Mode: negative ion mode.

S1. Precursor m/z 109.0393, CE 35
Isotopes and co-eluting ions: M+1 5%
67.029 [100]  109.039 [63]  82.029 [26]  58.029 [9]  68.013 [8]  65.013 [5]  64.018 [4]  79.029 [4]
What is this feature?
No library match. No formula scored well. Mass differences fit HCN to 82.029, C2H2O to 67.029. By mass alone: 82.029 C4H4NO-, 68.013 C3H2NO-, 67.029 C3H3N2-. RT = 17.4 min

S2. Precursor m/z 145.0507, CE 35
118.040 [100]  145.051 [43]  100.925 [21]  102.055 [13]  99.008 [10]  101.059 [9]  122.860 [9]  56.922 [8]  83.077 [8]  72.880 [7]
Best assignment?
Best ion formula, uncertain: C7H5N4-. This scan alone may not settle the call. RT = 17.5 min.
Fragment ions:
- m/z 118.040 C6H4N3- (HCN lost)
- m/z 145.051 C7H5N4- precursor

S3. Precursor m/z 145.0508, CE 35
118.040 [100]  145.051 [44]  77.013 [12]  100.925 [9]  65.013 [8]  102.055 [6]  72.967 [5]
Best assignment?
Ion C7H5N4-, likely [M-H]- of C7H6N4; structure open. RT = 17.6 min.
Fragment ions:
- m/z 65.013 C3HN2- (C4H4N2 lost)
- m/z 77.013 C4HN2- (C3H4N2 lost)
- m/z 118.040 C6H4N3- (HCN lost)
- m/z 145.051 C7H5N4- precursor

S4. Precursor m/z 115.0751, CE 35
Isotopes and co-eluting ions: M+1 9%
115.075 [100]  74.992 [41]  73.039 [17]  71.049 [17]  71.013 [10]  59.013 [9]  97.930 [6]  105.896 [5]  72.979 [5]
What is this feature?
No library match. No formula scored well. Mass differences fit C4H8 to 59.013. By mass alone: 73.039 C2H5N2O-, 71.013 C3H3O2-, 59.013 C2H3O2-. RT = 17.6 min

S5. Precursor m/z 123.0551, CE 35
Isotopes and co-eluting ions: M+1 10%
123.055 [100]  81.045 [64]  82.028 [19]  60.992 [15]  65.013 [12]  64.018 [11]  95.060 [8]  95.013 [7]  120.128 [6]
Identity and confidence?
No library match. No formula scored well. Mass differences fit CO to 95.060, C2H2O to 81.045. By mass alone: 95.060 C5H7N2-, 82.028 C4H4NO-, 81.045 C4H5N2-, 64.018 C4H2N-. RT = 17.4 min

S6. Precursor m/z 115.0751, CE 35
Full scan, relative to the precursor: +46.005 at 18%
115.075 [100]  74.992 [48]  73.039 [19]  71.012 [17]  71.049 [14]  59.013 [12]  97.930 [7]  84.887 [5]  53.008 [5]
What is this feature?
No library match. No formula scored well. Mass differences fit C4H8 to 59.013. By mass alone: 73.039 C2H5N2O-, 71.012 C3H3O2-, 59.013 C2H3O2-. RT = 17.4 min

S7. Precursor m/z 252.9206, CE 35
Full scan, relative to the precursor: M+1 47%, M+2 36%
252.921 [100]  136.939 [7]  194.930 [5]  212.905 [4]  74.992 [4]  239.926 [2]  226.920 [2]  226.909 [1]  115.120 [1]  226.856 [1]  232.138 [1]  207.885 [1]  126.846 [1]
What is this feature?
Likely inorganic or metal-containing ion. RT = 17.5 min

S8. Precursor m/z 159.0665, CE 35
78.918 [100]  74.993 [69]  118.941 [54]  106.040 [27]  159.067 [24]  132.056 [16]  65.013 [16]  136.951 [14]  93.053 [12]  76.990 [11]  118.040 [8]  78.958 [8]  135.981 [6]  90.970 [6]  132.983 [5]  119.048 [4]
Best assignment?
Best ion formula, uncertain: C8H7N4-. The call may need more than this one scan. Much of the strong signal is not assigned to this ion. The spectrum may be mixed. RT = 17.4 min

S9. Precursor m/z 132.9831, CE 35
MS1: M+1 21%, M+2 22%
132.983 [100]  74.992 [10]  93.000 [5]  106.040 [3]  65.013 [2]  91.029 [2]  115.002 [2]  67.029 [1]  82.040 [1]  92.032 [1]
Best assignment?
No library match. No formula scored well. RT = 17.6 min

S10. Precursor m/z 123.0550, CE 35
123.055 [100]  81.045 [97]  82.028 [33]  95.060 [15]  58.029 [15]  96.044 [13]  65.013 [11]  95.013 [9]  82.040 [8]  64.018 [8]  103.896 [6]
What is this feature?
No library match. No formula scored well. Mass differences fit HCN to 96.044, CO to 95.060, C2H2O to 81.045. By mass alone: 95.060 C5H7N2-, 82.040 C3H4N3-, 82.028 C4H4NO-, 81.045 C4H5N2-, 64.018 C4H2N-. RT = 17.6 min

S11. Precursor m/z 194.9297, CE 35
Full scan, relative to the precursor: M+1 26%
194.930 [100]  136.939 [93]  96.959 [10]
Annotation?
Likely inorganic or metal-containing ion. RT = 17.7 min

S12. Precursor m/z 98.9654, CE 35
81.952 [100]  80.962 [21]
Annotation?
Likely inorganic or metal-containing ion. This scan alone may not settle the call. RT = 17.6 min

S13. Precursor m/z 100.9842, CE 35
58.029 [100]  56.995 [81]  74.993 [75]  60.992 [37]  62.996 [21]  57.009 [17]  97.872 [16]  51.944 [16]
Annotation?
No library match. No formula scored well. Mass differences fit CO2 to 56.995. RT = 17.5 min

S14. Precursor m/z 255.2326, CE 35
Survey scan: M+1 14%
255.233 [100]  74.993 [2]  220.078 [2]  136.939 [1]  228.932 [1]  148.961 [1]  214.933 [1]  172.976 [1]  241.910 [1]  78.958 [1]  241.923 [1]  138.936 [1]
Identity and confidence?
Likely inorganic or metal-containing ion. RT = 17.6 min

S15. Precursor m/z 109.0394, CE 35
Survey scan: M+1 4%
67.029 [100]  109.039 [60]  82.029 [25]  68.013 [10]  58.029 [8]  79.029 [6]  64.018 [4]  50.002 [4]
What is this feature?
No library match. No formula scored well. Mass differences fit HCN to 82.029, C2H2O to 67.029. By mass alone: 82.029 C4H4NO-, 79.029 C4H3N2-, 68.013 C3H2NO-, 67.029 C3H3N2-. RT = 17.6 min

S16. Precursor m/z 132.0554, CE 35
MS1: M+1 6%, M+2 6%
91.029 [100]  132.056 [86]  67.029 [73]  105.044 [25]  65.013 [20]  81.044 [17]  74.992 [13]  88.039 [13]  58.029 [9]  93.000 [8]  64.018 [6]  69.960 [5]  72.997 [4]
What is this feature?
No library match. No formula scored well. Mass differences fit HCN to 105.044. By mass alone: 105.044 C6H5N2-, 91.029 C5H3N2-, 64.018 C4H2N-. RT = 17.7 min

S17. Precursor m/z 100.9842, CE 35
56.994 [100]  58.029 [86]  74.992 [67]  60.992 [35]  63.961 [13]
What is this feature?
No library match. No formula scored well. Mass differences fit CO2 to 56.994. RT = 17.7 min

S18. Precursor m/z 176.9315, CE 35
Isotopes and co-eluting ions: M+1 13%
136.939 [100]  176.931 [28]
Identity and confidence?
Likely inorganic or metal-containing ion. RT = 17.5 min

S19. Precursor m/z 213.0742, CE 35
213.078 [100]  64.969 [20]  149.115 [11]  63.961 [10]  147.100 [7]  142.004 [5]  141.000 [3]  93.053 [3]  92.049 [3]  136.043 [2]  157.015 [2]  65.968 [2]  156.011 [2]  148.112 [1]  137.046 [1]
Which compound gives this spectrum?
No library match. No formula scored well. By mass alone: 92.049 C6H6N-. The spectrum may be mixed. RT = 17.4 min

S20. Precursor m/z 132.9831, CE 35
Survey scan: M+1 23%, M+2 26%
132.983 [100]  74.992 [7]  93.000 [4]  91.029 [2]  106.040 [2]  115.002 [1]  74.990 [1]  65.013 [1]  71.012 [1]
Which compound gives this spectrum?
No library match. No formula scored well. By mass alone: 71.012 C3H3O2-. RT = 17.4 min

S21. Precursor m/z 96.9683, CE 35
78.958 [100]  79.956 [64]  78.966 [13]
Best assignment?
Likely inorganic or metal-containing ion. The spectrum may be mixed. RT = 17.6 min

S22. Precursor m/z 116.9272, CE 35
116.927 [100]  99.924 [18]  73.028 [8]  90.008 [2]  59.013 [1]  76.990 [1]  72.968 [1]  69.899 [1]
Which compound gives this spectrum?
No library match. No formula scored well. RT = 17.4 min

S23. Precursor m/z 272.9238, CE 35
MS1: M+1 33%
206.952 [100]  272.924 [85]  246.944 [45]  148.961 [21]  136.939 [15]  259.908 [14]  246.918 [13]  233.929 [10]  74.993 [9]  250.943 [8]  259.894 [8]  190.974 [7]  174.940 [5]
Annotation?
Likely inorganic or metal-containing ion. RT = 17.6 min

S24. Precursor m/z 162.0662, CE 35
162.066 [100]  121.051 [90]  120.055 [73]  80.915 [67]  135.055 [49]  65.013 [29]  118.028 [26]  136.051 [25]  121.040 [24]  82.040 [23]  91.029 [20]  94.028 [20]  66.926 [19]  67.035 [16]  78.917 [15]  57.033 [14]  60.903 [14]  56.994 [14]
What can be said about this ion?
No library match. No formula scored well. Mass differences fit HCN to 135.055, C2H2O to 120.055. By mass alone: 91.029 C5H3N2-, 82.040 C3H4N3-, 57.033 C3H5O-. RT = 17.4 min

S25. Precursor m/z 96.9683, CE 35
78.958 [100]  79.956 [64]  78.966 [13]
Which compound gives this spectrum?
Likely inorganic or metal-containing ion. The spectrum may be mixed. RT = 17.7 min

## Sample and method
Acquired on: Q Exactive
Run details: time: 96 hours; treatment: 13C7,15N-labelled homarine; dose: 90 nM; method: HILIC negative mode DDA; latitude and longitude as deposited: 48.15 N, 123.01 W; material: marine particulate matter on filter; setting: Puget Sound seawater, 8 m depth, summer
Dataset: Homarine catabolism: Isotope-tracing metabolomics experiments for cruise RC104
